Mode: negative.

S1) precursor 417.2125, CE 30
strong (>30%): 59.0138 [C2H3O2-]
medium (5-30%): 87.3665 142.8491 345.5907
Best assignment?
Ion formula C20H33O9-; adduct and structure open. A better scan would help confirm this. The spectrum may be mixed. Observed at 6.5 min.

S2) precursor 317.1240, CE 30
strong (>30%): 59.0137 [C2H3O2-] 87.0088 [C3H3O3-] 99.0453 [C5H7O2-]
medium (5-30%): 57.0345 [C3H5O-] 62.8964 95.0501 [C6H7O-] 105.1422 113.0613 [C6H9O2-] 114.0768 143.0723 [C7H11O3-]
Annotation?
Best ion formula, uncertain: C14H21O8-. The spectrum may be mixed. Observed at 6.6 min.

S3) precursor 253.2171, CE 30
strong (>30%): 209.1544 [C13H21O2- (loss of C3H8)] 253.2182 [precursor]
medium (5-30%): 199.0536
Annotation?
Likely formula C16H30O2 ([M-H]-, ion C16H29O2-). A better scan would help confirm this. The spectrum may be mixed. Observed at 6.6 min.

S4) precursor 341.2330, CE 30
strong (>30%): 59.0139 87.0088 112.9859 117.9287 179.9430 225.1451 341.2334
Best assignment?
Best ion formula, uncertain: C19H33O5-. The spectrum may be mixed. Observed at 6.5 min.

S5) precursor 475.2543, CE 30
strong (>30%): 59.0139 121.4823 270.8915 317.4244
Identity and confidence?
Ion formula C23H39O10-; adduct and structure open. A better scan would help confirm this. The spectrum may be mixed. Observed at 6.6 min.

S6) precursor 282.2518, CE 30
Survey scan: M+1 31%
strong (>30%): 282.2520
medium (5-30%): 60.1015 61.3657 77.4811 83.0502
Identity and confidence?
Ion formula C18H33O2-; adduct and structure open. The selected precursor is its M+1 isotope peak. Observed at 6.6 min.

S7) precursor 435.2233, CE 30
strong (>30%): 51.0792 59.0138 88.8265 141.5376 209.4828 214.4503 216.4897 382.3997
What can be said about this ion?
Best ion formula, uncertain: C20H35O10-. A better scan would help confirm this. Some main peaks are unassigned, so the spectrum may be mixed. The spectrum may be mixed. Observed at 6.6 min.

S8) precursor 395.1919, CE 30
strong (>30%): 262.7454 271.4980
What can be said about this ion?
Best ion formula, uncertain: C17H31O10-. Another ion of the same compound would help confirm this. Some main peaks are unassigned, so the spectrum may be mixed. The spectrum may be mixed. Observed at 6.5 min.

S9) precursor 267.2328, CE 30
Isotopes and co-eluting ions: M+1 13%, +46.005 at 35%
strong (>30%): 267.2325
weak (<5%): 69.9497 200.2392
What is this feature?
Ion formula C17H31O2-; adduct and structure open. A better scan would help confirm this. Observed at 6.6 min.

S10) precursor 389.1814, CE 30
strong (>30%): 59.0138 [C2H3O2-]
medium (5-30%): 63.7976 78.7020 87.0089 [C3H3O3-] 118.1913
Best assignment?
Best ion formula, uncertain: C18H29O9-. The spectrum may be mixed. Observed at 6.5 min.

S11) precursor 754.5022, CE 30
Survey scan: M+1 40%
strong (>30%): 281.2498 293.2128 [C18H29O3-]
medium (5-30%): 303.2318 498.6659 539.8423
Which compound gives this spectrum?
Probably PE 36:4;O, C41H74NO9P, as [M-H]-. Observed at 6.5 min.

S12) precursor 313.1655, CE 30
strong (>30%): 59.0140 [C2H3O2-] 91.0220
medium (5-30%): 109.9723 252.9507 255.1981 313.1660 [precursor]
Best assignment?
Best ion formula, uncertain: C16H25O6-. The spectrum may be mixed. Observed at 6.6 min.

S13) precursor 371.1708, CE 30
strong (>30%): 59.0138 [C2H3O2-]
medium (5-30%): 61.3975 69.5808 77.1840 143.0719 [C7H11O3-] 267.0626 302.5485
Annotation?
Ion formula C18H27O8-; adduct and structure open. The spectrum may be mixed. Observed at 6.6 min.

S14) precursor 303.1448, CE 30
strong (>30%): 59.0140 [C2H3O2-] 87.0088 [C3H3O3-]
medium (5-30%): 241.9642
Annotation?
Best ion formula, uncertain: C14H23O7-. The spectrum may be mixed. Observed at 6.5 min.

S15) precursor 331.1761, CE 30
strong (>30%): 59.0138 [C2H3O2-]
medium (5-30%): 50.9945 77.9036 87.0089 [C3H3O3-] 136.8415 233.0918 271.1205 282.0024 331.1765 [precursor]
What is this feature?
Best ion formula, uncertain: C16H27O7-. A better scan would help confirm this. The spectrum may be mixed. Observed at 6.6 min.

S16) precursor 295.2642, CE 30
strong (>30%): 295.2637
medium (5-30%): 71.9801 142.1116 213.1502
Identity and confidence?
Best ion formula, uncertain: C19H35O2-. Another ion of the same compound would help confirm this. The spectrum may be mixed. Observed at 6.5 min.

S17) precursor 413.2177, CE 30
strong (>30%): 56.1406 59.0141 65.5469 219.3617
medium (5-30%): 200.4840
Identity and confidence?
Best ion formula, uncertain: C21H33O8-. A better scan would help confirm this. Some main peaks are unassigned, so the spectrum may be mixed. The spectrum may be mixed. Observed at 6.6 min.

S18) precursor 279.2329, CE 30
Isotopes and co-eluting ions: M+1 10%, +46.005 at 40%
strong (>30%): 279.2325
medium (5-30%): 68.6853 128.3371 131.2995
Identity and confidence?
Best ion formula, uncertain: C18H31O2-. May be an in-source fragment. Observed at 6.6 min.

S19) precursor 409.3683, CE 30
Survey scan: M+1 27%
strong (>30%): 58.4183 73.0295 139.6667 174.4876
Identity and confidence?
Best ion formula, uncertain: C26H49O3-. A better scan would help confirm this. Some main peaks are unassigned, so the spectrum may be mixed. Observed at 6.5 min.

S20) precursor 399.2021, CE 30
strong (>30%): 59.0139 [C2H3O2-] 74.8602 109.5378 366.6309
Best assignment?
Ion formula C20H31O8-; adduct and structure open. A better scan would help confirm this. The spectrum may be mixed. Observed at 6.5 min.

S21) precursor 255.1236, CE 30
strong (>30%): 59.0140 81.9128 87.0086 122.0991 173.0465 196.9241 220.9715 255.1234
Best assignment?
Best ion formula, uncertain: C13H19O5-. The spectrum may be mixed. Observed at 6.6 min.

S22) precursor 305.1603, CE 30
strong (>30%): 59.0138 [C2H3O2-] 113.0608 [C6H9O2-] 141.0173
medium (5-30%): 57.0347 [C3H5O-] 138.1178 168.8103
Identity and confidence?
Best ion formula, uncertain: C14H25O7-. A better scan would help confirm this. The spectrum may be mixed. Observed at 6.6 min.

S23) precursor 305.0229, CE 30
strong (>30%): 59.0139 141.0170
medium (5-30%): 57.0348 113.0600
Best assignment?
Probably not a sample metabolite as such: salt cluster ion, C8H12O8Na3-. The spectrum may be mixed. Observed at 6.5 min.

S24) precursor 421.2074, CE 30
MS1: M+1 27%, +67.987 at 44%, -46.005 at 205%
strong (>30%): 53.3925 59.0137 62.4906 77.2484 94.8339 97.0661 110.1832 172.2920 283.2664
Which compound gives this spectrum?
Best ion formula, uncertain: C19H33O10-. Another ion of the same compound would help confirm this. Some main peaks are unassigned, so the spectrum may be mixed. Observed at 6.6 min.

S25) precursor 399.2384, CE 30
strong (>30%): 59.0138 [C2H3O2-]
medium (5-30%): 74.6544 83.9796 91.0347 119.3395
Best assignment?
Ion formula C21H35O7-; adduct and structure open. The spectrum may be mixed. Observed at 6.6 min.

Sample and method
Organism: Caenorhabditis elegans
Mass spectrometer: Thermo Orbitrap ID-X Tribrid
Material: whole worms (day 1 adults)
Time: day 1 adult
Genotype: osm-8(dr170) mutant
Method: negative mode lipidomics, C18
Medium: NGM plates with OP50, 51 mM NaCl
Run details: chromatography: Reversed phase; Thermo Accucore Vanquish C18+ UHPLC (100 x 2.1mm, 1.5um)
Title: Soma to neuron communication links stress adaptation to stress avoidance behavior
